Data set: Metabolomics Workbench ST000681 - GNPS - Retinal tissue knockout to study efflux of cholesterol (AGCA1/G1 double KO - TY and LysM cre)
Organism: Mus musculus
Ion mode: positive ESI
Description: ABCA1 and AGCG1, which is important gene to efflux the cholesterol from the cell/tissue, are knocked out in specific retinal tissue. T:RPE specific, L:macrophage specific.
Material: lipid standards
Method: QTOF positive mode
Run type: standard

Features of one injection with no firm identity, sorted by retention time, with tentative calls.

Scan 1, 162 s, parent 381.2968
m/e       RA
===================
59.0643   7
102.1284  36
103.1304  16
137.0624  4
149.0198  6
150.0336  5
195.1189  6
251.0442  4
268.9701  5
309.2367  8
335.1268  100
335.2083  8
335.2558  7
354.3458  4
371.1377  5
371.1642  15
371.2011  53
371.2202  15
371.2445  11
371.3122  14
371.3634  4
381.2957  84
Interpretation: The ion is C23H41O4+. May be an in-source fragment. Much of the strong signal is not assigned to this ion.

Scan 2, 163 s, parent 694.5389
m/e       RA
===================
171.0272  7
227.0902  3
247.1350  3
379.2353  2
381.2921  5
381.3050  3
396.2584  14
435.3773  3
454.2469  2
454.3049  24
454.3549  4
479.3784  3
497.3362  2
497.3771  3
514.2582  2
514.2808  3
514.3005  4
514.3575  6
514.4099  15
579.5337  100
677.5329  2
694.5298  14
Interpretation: Ion formula probably C37H77NO8P+.

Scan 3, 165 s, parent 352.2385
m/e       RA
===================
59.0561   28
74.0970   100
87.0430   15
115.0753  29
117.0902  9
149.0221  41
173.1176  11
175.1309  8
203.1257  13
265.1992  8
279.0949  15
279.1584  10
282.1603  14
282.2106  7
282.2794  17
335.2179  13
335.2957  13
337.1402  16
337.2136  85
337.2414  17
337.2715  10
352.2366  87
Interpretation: Fragments with one fitting formula: 87.0430 C4H7O2+, 74.0970 C4H12N+.

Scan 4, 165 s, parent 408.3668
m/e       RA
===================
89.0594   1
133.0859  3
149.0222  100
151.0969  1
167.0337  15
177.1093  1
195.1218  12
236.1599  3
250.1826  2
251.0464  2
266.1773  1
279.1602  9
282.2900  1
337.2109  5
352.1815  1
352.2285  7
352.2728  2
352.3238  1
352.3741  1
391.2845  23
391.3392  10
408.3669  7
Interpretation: The ion is C22H50NO5+.

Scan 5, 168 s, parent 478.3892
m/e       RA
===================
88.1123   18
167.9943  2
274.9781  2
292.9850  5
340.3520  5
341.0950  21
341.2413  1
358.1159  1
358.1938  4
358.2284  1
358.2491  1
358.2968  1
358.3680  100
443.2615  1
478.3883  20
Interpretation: Ion formula probably C29H52NO4+. Confidence 0.61.
Peak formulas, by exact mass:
88.1123 C5H14N+
358.3680 C22H48NO2+
478.3883 C29H52NO4+ (precursor)

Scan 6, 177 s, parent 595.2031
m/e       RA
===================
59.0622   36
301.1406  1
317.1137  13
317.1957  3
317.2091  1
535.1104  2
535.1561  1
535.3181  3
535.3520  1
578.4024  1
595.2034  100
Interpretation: Reads as siloxane background ion. A better scan would help confirm this. Confidence 0.93.

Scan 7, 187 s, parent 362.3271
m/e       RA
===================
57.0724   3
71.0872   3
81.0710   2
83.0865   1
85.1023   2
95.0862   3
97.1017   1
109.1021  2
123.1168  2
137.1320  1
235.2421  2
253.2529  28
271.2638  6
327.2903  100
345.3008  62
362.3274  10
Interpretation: Likely the lipid MG 17:0 (C20H40O4, [M+NH4]+). Confidence 0.83.
Peak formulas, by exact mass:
253.2529 C17H33O+
271.2638 C17H35O2+
327.2903 C20H39O3+
345.3008 C20H41O4+
362.3274 C20H44NO4+ (precursor)

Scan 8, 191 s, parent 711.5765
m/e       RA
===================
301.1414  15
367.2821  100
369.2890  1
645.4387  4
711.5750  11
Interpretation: Likely the lipid MG 17:0 (C20H40O4, [2M+Na]+). Another ion of the same compound would help confirm this. Confidence 0.75.

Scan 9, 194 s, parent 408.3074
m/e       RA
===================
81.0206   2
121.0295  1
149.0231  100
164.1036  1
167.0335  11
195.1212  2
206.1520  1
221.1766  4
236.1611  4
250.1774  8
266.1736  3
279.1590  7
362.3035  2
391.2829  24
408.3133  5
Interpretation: Ion C24H42NO4+, likely [M+NH4]+ of C24H38O4; structure open. Likely class: Benzene and substituted derivatives. Confidence 0.87.
Peak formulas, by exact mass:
149.0231 C8H5O3+
167.0335 C8H7O4+
250.1774 C15H24NO2+
279.1590 C16H23O4+
391.2829 C24H39O4+
408.3133 C24H42NO4+ (precursor)
Structure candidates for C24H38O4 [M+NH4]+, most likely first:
Bis(2-ethylhexyl) terephthalate, CCCCC(CC)COC(=O)c1ccc(C(=O)OCC(CC)CCCC)cc1: 0.30
bis(2-ethylhexyl) benzene-1,3-dicarboxylate, CCCCC(CC)COC(=O)c1cccc(C(=O)OCC(CC)CCCC)c1: 0.09
dioctyl benzene-1,4-dicarboxylate, CCCCCCCCOC(=O)c1ccc(C(=O)OCCCCCCCC)cc1: 0.06
bis(6-methylheptyl) benzene-1,3-dicarboxylate, CC(C)CCCCCOC(=O)c1cccc(C(=O)OCCCCCC(C)C)c1: 0.04
dioctyl benzene-1,3-dicarboxylate, CCCCCCCCOC(=O)c1cccc(C(=O)OCCCCCCCC)c1: 0.04
other: 0.47

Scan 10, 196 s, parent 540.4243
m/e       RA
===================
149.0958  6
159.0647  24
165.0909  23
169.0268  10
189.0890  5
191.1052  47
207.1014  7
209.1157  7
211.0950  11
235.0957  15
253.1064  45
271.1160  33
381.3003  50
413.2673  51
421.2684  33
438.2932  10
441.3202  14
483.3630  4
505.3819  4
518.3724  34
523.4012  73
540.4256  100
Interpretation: Tentatively CC(CCC(=O)OCCCCCCCO)C1CCC2C3C(O)CC4CC(O)CCC4(C)C3CC(O)C12C or a related isomer (C31H54O6, [M+NH4]+). Another ion of the same compound would help confirm this. Confidence 0.52.
Peak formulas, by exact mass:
149.0958 C10H13O+
159.0647 C7H11O4+
165.0909 C10H13O2+
189.0890 C12H13O2+
191.1052 C12H15O2+
207.1014 C12H15O3+
209.1157 C12H17O3+
211.0950 C11H15O4+
235.0957 C13H15O4+
253.1064 C13H17O5+
271.1160 C13H19O6+
381.3003 C23H41O4+
441.3202 C25H45O6+
483.3630 C28H51O6+
523.4012 C31H55O6+
540.4256 C31H58NO6+ (precursor)

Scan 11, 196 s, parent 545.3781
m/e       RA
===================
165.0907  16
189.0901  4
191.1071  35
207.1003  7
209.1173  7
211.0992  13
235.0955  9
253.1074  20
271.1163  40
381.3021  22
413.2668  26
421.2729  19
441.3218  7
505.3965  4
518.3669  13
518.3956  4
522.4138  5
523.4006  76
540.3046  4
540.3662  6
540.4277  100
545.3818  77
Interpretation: Ion formula probably C31H54NaO6+. A better scan would help confirm this.

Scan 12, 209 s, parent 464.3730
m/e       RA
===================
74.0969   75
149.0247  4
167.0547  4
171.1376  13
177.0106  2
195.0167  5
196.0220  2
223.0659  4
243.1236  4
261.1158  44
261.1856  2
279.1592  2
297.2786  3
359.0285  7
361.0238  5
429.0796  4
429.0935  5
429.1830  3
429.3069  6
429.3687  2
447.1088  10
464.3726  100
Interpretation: Ion formula probably C28H50NO4+. A better scan would help confirm this. Confidence 0.82.
Peak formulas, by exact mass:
74.0969 C4H12N+
171.1376 C10H19O2+
464.3726 C28H50NO4+ (precursor)

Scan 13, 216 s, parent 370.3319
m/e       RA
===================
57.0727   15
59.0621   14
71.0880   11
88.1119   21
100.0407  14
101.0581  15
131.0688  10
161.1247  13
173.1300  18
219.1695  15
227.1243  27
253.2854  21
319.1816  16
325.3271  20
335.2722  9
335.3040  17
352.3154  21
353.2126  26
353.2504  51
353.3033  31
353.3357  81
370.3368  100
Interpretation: Precursor loses NH3 to 353.3033. Fragments with one fitting formula: 88.1119 C5H14N+.

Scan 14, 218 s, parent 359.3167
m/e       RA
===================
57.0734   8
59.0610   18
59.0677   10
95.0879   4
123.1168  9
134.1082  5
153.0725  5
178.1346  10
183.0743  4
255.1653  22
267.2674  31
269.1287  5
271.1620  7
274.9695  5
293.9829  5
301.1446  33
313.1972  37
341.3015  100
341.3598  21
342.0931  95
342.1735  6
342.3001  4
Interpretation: Ion C21H43O4+, likely [M+H]+ of C21H42O4; structure open.

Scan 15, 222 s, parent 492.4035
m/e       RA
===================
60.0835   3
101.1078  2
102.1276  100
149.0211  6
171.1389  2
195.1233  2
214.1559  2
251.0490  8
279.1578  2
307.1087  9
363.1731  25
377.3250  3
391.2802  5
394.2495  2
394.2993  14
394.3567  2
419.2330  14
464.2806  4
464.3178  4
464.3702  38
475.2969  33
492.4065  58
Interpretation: Ion formula probably C30H54NO4+. A better scan would help confirm this. Confidence 0.78.
Peak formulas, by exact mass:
102.1276 C6H16N+
391.2802 C24H39O4+
464.3702 C28H50NO4+
492.4065 C30H54NO4+ (precursor)

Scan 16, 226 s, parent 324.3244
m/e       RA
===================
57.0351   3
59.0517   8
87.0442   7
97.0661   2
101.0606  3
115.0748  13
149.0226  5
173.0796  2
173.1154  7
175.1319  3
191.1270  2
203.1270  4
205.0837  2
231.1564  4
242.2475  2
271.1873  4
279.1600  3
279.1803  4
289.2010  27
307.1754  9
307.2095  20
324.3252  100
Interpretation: Fragments with one fitting formula: 101.0606 C5H9O2+, 87.0442 C4H7O2+.

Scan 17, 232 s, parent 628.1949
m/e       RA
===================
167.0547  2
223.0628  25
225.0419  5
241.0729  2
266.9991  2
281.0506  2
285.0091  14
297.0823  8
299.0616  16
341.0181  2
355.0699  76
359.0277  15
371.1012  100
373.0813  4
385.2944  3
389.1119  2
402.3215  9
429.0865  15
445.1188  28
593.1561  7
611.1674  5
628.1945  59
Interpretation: Reads as siloxane background ion. Confidence 0.95.

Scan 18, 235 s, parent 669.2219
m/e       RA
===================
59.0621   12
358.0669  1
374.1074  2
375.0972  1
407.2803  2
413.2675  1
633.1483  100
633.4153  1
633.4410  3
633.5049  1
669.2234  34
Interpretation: Reads as siloxane background ion. A better scan would help confirm this. Confidence 0.93.

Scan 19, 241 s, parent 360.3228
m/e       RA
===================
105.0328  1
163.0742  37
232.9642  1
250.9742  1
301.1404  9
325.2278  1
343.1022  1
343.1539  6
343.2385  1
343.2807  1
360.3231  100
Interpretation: Ion formula probably C22H43NNaO+. A better scan would help confirm this.

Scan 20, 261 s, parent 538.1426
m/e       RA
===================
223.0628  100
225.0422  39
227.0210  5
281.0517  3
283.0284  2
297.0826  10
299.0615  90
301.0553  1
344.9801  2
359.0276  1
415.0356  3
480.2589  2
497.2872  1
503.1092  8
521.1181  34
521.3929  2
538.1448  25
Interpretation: Reads as siloxane background ion. Confidence 0.95.

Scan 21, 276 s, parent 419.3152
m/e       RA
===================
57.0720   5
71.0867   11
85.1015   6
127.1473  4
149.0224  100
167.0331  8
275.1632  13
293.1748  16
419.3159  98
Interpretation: Likely Diisononyl phthalate, CC(C)CCCCCCOC(=O)c1ccccc1C(=O)OCCCCCCC(C)C or a close isomer (C26H42O4, [M+H]+). Likely class: Benzene and substituted derivatives. Confidence 0.76.
Peak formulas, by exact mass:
71.0867 C5H11+
85.1015 C6H13+
127.1473 C9H19+
149.0224 C8H5O3+
167.0331 C8H7O4+
275.1632 C17H23O3+
293.1748 C17H25O4+
419.3159 C26H43O4+ (precursor)
Structure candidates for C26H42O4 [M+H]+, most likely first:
Diisononyl phthalate, CC(C)CCCCCCOC(=O)c1ccccc1C(=O)OCCCCCCC(C)C: 0.76
Bis(3,5,5-trimethylhexyl) phthalate, CC(CCOC(=O)c1ccccc1C(=O)OCCC(C)CC(C)(C)C)CC(C)(C)C: 0.08
other: 0.16

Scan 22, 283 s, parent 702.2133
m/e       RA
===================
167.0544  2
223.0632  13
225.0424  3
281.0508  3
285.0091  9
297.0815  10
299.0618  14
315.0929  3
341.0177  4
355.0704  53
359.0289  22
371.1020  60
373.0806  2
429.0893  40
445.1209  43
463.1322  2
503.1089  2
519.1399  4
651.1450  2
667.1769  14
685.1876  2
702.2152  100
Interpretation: Reads as siloxane background ion. Confidence 0.95.
